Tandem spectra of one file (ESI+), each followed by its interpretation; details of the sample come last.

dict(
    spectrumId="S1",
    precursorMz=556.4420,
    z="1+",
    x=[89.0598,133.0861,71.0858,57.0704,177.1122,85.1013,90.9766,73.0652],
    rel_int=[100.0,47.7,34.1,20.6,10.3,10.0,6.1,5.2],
    ann=["C4H9O2+","C6H13O3+","C5H11+","C4H9+","C8H17O4+","C6H13+","","C4H9O+"]
)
Likely Octaethylene glycol monododecyl ether, CCCCCCCCCCCCOCCOCCOCCOCCOCCOCCOCCOCCO or a close isomer (C28H58O9, [M+NH4]+). Likely class: Organooxygen compounds. Retention 423 s.
Structure candidates for C28H58O9 [M+NH4]+, most likely first: Octaethylene glycol monododecyl ether, CCCCCCCCCCCCOCCOCCOCCOCCOCCOCCOCCOCCO: 0.74; not listed: 0.26

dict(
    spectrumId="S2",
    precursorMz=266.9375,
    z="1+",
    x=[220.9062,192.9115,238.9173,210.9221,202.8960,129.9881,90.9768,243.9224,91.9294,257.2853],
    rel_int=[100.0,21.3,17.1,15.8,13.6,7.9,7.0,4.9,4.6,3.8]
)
Reads as inorganic or metal-containing ion. Retention 424 s.

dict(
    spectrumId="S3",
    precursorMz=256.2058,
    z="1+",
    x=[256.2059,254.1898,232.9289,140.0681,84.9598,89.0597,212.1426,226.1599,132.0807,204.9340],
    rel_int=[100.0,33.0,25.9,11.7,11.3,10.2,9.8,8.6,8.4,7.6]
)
Best ion formula, uncertain: C18H26N+. This scan alone may not settle the call. Retention 424 s.
